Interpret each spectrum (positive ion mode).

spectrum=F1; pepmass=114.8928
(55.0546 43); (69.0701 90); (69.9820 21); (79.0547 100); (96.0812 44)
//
No confident formula. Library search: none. RT = 1.6 min Collision energy 35.

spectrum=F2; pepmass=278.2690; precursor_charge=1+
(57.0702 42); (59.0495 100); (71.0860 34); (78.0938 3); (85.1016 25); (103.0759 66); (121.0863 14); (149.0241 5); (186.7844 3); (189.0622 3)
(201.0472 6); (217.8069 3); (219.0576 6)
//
[M+NH4]+ of C15H32O3; a weak lead is 1-[2-(2-methoxyethoxy)ethoxy]decane, CCCCCCCCCCOCCOCCOC or something close to it. Estimated probability 0.52. RT = 1.5 min Collision energy 35.
Peak assignments: 57.0702 C4H9+; 59.0495 C3H7O+; 71.0860 C5H11+; 85.1016 C6H13+; 103.0759 C5H11O2+; 121.0863 C5H13O3+
Structure candidates for C15H32O3 [M+NH4]+, most likely first: 1-[2-(2-methoxyethoxy)ethoxy]decane, CCCCCCCCCCOCCOCCOC 0.52; 2-(1-decoxypropan-2-yloxy)ethanol, CCCCCCCCCCOCC(C)OCCO 0.04; not listed 0.44

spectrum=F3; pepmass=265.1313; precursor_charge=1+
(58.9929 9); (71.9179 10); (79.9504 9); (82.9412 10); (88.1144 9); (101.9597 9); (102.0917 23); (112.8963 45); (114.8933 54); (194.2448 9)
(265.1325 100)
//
Ion formula C12H22KN2O2+; adduct and structure open. Another ion of the same compound would help confirm this. RT = 1.5 min Collision energy 35.

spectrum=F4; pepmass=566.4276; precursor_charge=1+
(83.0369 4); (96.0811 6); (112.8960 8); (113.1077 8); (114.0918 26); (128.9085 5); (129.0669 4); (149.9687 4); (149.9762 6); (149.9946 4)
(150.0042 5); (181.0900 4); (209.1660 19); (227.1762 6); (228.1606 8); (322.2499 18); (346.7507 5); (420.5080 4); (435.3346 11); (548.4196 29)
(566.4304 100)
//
Tentatively O=C1CCCCCNC(=O)CCCCCNC(=O)CCCCCNC(=O)CCCCCNC(=O)CCCCCN1 (C30H55N5O5, [M+H]+). Estimated probability 0.54. RT = 1.5 min Collision energy 35.
Peak assignments: 96.0811 C6H10N+; 113.1077 C6H13N2+; 114.0918 C6H12NO+; 129.0669 C5H9N2O2+; 181.0900 C13H11N+•; 209.1660 C12H21N2O+; 227.1762 C12H23N2O2+; 228.1606 C12H22NO3+; 322.2499 C18H32N3O2+; 435.3346 C24H43N4O3+; 548.4196 C30H54N5O4+ loss of H2O; 566.4304 precursor
Structure candidates for C30H55N5O5 [M+H]+, most likely first: O=C1CCCCCNC(=O)CCCCCNC(=O)CCCCCNC(=O)CCCCCNC(=O)CCCCCN1 0.54; not listed 0.46

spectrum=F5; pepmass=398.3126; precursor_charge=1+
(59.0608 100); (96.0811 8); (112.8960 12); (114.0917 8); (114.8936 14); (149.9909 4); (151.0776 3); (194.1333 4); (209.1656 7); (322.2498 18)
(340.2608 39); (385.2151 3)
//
Ion formula probably C20H40N5O3+. Another ion of the same compound would help confirm this. Estimated probability 0.58. RT = 1.5 min Collision energy 35.
Peak assignments: 59.0608 C2H7N2+; 96.0811 C6H10N+; 114.0917 C6H12NO+; 209.1656 C12H21N2O+; 322.2498 C18H32N3O2+ loss of C2H8N2O; 340.2608 C18H34N3O3+ loss of C2H6N2

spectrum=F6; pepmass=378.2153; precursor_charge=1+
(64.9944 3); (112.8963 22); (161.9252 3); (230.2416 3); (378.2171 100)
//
Ion formula C18H33KN3O3+; adduct and structure open. Another ion of the same compound would help confirm this. RT = 1.5 min Collision energy 35.

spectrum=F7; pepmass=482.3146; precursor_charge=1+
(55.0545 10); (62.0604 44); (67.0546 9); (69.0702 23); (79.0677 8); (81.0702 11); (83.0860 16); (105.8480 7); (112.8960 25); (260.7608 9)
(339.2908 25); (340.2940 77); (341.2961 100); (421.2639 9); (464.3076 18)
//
Ion formula probably C23H47NO7P+. What was isolated is the M+2 isotope of that ion. RT = 1.4 min Collision energy 35.

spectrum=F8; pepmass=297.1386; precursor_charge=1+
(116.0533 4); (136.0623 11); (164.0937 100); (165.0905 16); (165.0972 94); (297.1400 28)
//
Ion C12H18N5O4+, likely [M+H]+ of C12H17N5O4; structure open. What was isolated is the M+1 isotope of that ion. Estimated probability 0.71. RT = 1.5 min Collision energy 35.

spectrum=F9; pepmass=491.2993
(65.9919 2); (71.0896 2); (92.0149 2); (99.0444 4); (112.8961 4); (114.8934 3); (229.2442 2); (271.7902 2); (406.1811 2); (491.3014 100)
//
Ion formula probably C24H44KN4O4+. Another ion of the same compound would help confirm this. RT = 1.5 min Collision energy 35.

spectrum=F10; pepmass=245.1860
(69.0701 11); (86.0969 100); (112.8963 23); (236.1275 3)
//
Ion formula probably C12H25N2O3+. Estimated probability 0.88. RT = 1.6 min Collision energy 35.
Peak assignments: 69.0701 C5H9+; 86.0969 C5H12N+
Structure candidates for C12H24N2O3 [M+H]+, most likely first: H-Leu-Ile-OH, CCC(C)C(NC(=O)C(N)CC(C)C)C(=O)O 0.20; Isoleucylisoleucine, CCC(C)C(N)C(=O)NC(C(=O)O)C(C)CC 0.09; Leucylleucine, CC(C)CC(N)C(=O)NC(CC(C)C)C(=O)O 0.09; H-Ile-Leu-OH, CCC(C)C(N)C(=O)NC(CC(C)C)C(=O)O 0.05; not listed 0.57

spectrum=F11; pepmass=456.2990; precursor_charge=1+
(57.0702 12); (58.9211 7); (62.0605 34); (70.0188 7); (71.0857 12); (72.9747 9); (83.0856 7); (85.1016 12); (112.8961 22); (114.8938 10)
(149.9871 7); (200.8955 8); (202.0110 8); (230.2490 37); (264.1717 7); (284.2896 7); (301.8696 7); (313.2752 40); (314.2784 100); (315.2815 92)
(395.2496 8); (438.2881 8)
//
Mass differences fit C2H8NO4P to 315.2815. No confident formula. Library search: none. RT = 1.4 min Collision energy 35.

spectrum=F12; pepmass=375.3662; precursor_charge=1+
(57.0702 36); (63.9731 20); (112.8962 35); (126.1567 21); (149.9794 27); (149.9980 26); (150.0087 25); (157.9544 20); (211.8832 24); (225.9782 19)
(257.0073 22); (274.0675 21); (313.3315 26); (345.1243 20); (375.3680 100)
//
Ion formula probably C22H48NO3+. What was isolated is the M+1 isotope of that ion. RT = 1.5 min Collision energy 35.

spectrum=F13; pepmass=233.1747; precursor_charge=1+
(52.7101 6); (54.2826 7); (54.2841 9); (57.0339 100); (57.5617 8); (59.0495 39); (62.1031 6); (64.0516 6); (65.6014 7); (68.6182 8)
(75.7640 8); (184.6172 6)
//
Ion formula C12H25O4+; adduct and structure open. Estimated probability 0.93. RT = 1.5 min Collision energy 35.
Peak assignments: 57.0339 C3H5O+; 59.0495 C3H7O+
Structure candidates, most likely first: 3-[3-(3-prop-2-enoxypropoxy)propoxy]propan-1-ol, C=CCOCCCOCCCOCCCO as [M+H]+ 0.07; Tetrapropylene glycol, CC(O)COC(C)COC(C)COC(C)CO as [M+H-H2O]+ 0.04; not listed 0.89

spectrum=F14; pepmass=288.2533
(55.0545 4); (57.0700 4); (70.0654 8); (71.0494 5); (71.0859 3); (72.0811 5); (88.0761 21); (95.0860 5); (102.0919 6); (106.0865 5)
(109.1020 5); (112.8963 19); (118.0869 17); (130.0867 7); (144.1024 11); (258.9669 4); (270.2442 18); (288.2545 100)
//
Ion C16H34NO3+, likely [M+H]+ of C16H33NO3; structure open. Estimated probability 0.86. RT = 1.5 min Collision energy 35.
Peak assignments: 55.0545 C4H7+; 57.0700 C4H9+; 70.0654 C4H8N+; 71.0494 C4H7O+; 71.0859 C5H11+; 72.0811 C4H10N+; 88.0761 C4H10NO+; 95.0860 C7H11+; 102.0919 C5H12NO+; 106.0865 C4H12NO2+; 109.1020 C8H13+; 118.0869 C5H12NO2+; 130.0867 C6H12NO2+; 144.1024 C7H14NO2+; 270.2442 C16H32NO2+ loss of H2O; 288.2545 precursor

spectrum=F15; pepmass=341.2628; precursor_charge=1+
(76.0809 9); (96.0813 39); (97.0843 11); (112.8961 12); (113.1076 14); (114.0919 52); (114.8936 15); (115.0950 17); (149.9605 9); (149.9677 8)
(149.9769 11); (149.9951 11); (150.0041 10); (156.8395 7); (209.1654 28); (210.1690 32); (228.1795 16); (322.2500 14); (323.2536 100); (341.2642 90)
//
Ion formula C18H34N3O3+; adduct and structure open. What was isolated is the M+1 isotope of that ion. RT = 1.5 min Collision energy 35.

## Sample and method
Species: Vibrio cholerae
MS platform: Thermo Fusion Orbitrap
Method: hilic pos
Strain: N16961 background
Material: bacterial cells
This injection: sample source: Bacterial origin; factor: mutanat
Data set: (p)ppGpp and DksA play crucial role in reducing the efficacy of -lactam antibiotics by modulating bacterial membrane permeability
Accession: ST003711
